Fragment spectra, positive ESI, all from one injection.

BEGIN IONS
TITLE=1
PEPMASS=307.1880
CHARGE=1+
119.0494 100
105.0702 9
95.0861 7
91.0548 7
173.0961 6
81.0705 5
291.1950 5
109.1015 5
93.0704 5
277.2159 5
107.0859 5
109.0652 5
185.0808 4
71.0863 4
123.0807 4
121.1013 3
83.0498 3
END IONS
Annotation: Likely formula C16H28O4 ([M+Na]+, ion C16H28NaO4+). (p = 0.81). It comes off at 11.4 min.
Peaks: 119.0494 C8H7O+ loss of C8H21NaO3; 109.1015 C8H13+ loss of C8H15NaO4; 109.0652 C7H9O+ loss of C9H19NaO3; 107.0859 C8H11+; 105.0702 C8H9+; 95.0861 C7H11+; 93.0704 C7H9+; 91.0548 C7H7+; 81.0705 C6H9+

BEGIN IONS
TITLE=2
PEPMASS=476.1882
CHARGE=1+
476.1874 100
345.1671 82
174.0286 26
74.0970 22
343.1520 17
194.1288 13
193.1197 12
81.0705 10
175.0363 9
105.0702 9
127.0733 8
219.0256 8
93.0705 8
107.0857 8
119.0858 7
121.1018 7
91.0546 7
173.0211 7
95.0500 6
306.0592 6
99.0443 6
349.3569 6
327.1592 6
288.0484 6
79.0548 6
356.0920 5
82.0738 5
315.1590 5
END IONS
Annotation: Fragments with one fitting formula: 121.1018 C9H13+, 119.0858 C9H11+, 107.0857 C8H11+, 105.0702 C8H9+, 99.0443 C5H7O2+, 93.0705 C7H9+, 91.0546 C7H7+, 81.0705 C6H9+, 79.0548 C6H7+, 74.0970 C4H12N+. It comes off at 10.3 min.

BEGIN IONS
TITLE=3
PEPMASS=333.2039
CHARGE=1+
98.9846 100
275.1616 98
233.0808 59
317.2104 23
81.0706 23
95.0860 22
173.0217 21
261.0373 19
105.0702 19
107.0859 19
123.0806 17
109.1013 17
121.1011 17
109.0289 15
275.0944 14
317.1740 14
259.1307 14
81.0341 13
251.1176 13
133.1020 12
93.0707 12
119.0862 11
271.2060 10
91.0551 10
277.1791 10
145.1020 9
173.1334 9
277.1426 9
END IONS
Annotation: Fragments with one fitting formula: 133.1020 C10H13+, 123.0806 C8H11O+, 121.1011 C9H13+, 119.0862 C9H11+, 109.1013 C8H13+, 109.0289 C6H5O2+, 107.0859 C8H11+, 105.0702 C8H9+, 95.0860 C7H11+, 81.0706 C6H9+, 81.0341 C5H5O+. It comes off at 10.6 min.

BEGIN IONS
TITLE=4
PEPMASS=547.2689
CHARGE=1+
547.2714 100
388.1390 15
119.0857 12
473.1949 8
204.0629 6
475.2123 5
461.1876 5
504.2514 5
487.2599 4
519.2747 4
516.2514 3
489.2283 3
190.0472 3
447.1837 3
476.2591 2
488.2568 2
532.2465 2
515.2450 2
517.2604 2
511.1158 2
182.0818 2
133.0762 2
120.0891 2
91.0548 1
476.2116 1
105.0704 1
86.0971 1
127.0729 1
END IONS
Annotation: Precursor loses CO to 519.2747, CH2O to 517.2604, CH4O to 515.2450. Fragments with one fitting formula: 133.0762 C8H9N2+, 119.0857 C9H11+, 105.0704 C8H9+, 91.0548 C7H7+, 86.0971 C5H12N+. It comes off at 11.2 min.

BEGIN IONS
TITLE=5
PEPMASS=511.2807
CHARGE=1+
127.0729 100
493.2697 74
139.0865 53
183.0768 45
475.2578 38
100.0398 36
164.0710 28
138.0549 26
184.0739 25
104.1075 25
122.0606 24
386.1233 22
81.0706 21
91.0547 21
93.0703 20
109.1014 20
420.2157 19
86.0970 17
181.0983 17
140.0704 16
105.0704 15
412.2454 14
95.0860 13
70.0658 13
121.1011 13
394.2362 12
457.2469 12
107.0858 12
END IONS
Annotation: Likely formula C29H38N2O6 ([M+H]+, ion C29H39N2O6+). (p = 0.93). It comes off at 10.1 min.
Peaks: 493.2697 C29H37N2O5+ loss of H2O; 457.2469 C26H35NO6+•; 394.2362 C22H34O6+•; 184.0739 C9H12O4+•; 183.0768 C8H11N2O3+; 181.0983 C9H13N2O2+; 164.0710 C9H10NO2+; 140.0704 C7H10NO2+; 139.0865 C7H11N2O+; 138.0549 C7H8NO2+; 122.0606 C7H8NO+; 121.1011 C9H13+; 109.1014 C8H13+; 107.0858 C8H11+; 105.0704 C8H9+; 104.1075 C5H14NO+; 100.0398 C4H6NO2+; 95.0860 C7H11+; 93.0703 C7H9+; 91.0547 C7H7+; 86.0970 C5H12N+; 81.0706 C6H9+; 70.0658 C4H8N+

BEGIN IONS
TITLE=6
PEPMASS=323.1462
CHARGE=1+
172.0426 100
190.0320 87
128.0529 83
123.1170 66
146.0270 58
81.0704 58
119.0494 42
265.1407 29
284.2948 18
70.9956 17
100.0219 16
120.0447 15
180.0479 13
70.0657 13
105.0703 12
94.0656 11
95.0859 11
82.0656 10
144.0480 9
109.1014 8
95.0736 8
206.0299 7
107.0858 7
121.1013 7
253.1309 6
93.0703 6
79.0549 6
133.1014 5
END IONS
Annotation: Fragments with one fitting formula: 133.1014 C10H13+, 123.1170 C9H15+, 121.1013 C9H13+, 109.1014 C8H13+, 107.0858 C8H11+, 105.0703 C8H9+, 95.0859 C7H11+, 94.0656 C6H8N+, 93.0703 C7H9+, 82.0656 C5H8N+, 81.0704 C6H9+, 79.0549 C6H7+, 70.0657 C4H8N+. It comes off at 11.0 min.

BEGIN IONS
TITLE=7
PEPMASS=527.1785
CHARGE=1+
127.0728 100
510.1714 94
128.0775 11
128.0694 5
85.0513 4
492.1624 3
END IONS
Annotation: Ion formula C28H28N2NaO7+; adduct and structure open. This ion alone may not settle the call. It comes off at 10.9 min.

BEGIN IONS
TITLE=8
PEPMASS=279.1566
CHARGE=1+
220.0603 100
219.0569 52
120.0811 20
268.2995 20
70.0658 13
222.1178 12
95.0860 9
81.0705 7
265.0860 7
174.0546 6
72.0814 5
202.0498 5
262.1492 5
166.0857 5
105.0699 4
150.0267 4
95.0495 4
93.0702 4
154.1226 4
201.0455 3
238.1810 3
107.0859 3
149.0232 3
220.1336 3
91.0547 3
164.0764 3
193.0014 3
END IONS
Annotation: Fragments with one fitting formula: 120.0811 C8H10N+, 95.0860 C7H11+, 81.0705 C6H9+, 72.0814 C4H10N+, 70.0658 C4H8N+. It comes off at 10.0 min.

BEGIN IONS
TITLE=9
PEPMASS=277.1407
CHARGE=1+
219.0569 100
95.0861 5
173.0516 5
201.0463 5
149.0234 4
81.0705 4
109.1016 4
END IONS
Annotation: Tentative composition C14H22NaO4+. This ion alone may not settle the call. Some main peaks are unassigned, so the spectrum may be mixed. It comes off at 10.6 min.

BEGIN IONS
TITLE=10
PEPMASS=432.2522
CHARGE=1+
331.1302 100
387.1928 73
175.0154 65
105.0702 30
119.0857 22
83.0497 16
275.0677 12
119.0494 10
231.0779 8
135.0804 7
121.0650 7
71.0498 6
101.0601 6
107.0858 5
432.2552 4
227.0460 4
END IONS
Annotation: Fragments with one fitting formula: 135.0804 C9H11O+, 121.0650 C8H9O+, 119.0857 C9H11+, 107.0858 C8H11+, 105.0702 C8H9+, 101.0601 C5H9O2+, 83.0497 C5H7O+, 71.0498 C4H7O+. It comes off at 11.1 min.

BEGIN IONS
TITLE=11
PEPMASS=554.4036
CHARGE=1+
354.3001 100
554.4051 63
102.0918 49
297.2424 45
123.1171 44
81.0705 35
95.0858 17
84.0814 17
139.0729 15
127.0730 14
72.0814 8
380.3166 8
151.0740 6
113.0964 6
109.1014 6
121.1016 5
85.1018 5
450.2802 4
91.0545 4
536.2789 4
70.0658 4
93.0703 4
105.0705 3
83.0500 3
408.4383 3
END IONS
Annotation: Fragments with one fitting formula: 123.1171 C9H15+, 121.1016 C9H13+, 113.0964 C7H13O+, 109.1014 C8H13+, 102.0918 C5H12NO+, 95.0858 C7H11+, 84.0814 C5H10N+, 81.0705 C6H9+, 72.0814 C4H10N+. It comes off at 10.0 min.

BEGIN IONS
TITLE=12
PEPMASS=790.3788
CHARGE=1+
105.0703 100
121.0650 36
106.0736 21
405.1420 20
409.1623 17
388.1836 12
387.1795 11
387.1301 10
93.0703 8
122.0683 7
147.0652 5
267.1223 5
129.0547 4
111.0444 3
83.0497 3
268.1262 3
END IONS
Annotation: Likely formula C22H26O6 ([2M+NH4]+, ion C44H56NO12+). This ion alone may not settle the call. (p = 0.90). It comes off at 10.7 min.
Peaks: 405.1420 C20H23NO8+•; 387.1301 C17H23O10+; 147.0652 C6H11O4+; 129.0547 C6H9O3+; 121.0650 C8H9O+; 105.0703 C8H9+; 93.0703 C7H9+

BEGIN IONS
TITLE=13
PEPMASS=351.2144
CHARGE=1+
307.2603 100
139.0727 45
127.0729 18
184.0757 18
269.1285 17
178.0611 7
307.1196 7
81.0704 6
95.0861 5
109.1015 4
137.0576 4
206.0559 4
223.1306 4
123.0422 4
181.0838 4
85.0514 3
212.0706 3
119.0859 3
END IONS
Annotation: Tentative composition C18H32NaO5+. A better scan would help confirm this. Some main peaks are unassigned, so the spectrum may be mixed. It comes off at 10.0 min.

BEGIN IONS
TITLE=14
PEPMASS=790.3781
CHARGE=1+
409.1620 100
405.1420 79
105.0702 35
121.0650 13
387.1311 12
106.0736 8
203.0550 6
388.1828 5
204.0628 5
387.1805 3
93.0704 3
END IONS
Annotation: Tentative composition C44H56NO12+. This ion alone may not settle the call. (p = 0.54). It comes off at 10.8 min.
Peaks: 405.1420 C20H23NO8+•; 388.1828 C14H30NO11+; 387.1311 C20H21NO7+•; 203.0550 C8H11O6+; 121.0650 C8H9O+; 105.0702 C8H9+

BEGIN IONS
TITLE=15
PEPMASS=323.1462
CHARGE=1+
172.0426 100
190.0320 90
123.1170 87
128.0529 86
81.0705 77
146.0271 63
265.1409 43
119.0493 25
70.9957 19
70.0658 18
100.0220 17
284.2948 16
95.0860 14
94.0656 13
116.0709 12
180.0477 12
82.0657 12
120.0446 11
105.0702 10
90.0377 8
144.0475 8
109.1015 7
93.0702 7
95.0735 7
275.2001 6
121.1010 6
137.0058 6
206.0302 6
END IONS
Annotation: Fragments with one fitting formula: 123.1170 C9H15+, 121.1010 C9H13+, 116.0709 C5H10NO2+, 109.1015 C8H13+, 105.0702 C8H9+, 95.0860 C7H11+, 94.0656 C6H8N+, 93.0702 C7H9+, 82.0657 C5H8N+, 81.0705 C6H9+, 70.0658 C4H8N+. It comes off at 11.0 min.

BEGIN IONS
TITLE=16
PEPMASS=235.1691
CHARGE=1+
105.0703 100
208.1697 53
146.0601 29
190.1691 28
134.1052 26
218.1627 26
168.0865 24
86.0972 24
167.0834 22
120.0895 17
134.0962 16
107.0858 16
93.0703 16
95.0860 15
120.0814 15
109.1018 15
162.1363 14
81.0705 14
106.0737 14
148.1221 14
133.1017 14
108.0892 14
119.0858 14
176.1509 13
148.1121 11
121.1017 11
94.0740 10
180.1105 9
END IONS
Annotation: Fragments with one fitting formula: 133.1017 C10H13+, 121.1017 C9H13+, 119.0858 C9H11+, 109.1018 C8H13+, 107.0858 C8H11+, 105.0703 C8H9+, 95.0860 C7H11+, 93.0703 C7H9+, 86.0972 C5H12N+, 81.0705 C6H9+. It comes off at 10.4 min.

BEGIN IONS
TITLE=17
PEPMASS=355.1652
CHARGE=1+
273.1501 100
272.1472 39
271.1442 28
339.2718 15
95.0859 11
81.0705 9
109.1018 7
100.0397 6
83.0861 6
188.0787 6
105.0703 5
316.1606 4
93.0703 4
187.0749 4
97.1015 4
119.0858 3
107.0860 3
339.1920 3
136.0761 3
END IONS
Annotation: Tentative composition C20H23N2O4+. This ion alone may not settle the call. (p = 0.55). It comes off at 10.5 min.
Peaks: 273.1501 C17H21O3+ loss of C3H2N2O; 271.1442 C16H19N2O2+ loss of C4H4O2; 187.0749 C12H11O2+ loss of C8H12N2O2; 109.1018 C8H13+; 105.0703 C8H9+; 100.0397 C4H6NO2+; 95.0859 C7H11+; 93.0703 C7H9+; 83.0861 C6H11+; 81.0705 C6H9+

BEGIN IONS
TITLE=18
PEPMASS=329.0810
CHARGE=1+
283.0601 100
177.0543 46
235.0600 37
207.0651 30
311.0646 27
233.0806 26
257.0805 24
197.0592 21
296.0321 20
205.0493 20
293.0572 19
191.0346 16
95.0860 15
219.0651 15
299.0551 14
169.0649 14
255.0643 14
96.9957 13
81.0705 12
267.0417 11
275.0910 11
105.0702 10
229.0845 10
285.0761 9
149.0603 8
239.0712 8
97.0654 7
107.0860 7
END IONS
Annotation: Fragments with one fitting formula: 107.0860 C8H11+, 105.0702 C8H9+, 97.0654 C6H9O+, 95.0860 C7H11+, 81.0705 C6H9+. It comes off at 10.3 min.

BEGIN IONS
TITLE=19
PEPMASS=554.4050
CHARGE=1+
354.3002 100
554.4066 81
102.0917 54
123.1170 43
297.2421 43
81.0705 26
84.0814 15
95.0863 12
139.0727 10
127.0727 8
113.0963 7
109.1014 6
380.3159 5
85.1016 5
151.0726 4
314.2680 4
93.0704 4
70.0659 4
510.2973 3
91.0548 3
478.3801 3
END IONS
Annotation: Fragments with one fitting formula: 123.1170 C9H15+, 113.0963 C7H13O+, 109.1014 C8H13+, 102.0917 C5H12NO+, 95.0863 C7H11+, 84.0814 C5H10N+, 81.0705 C6H9+. It comes off at 9.9 min.

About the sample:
Study organism: Streptomyces
Mass spectrometer: Q Exactive
Run details: extract: methanol
Dataset: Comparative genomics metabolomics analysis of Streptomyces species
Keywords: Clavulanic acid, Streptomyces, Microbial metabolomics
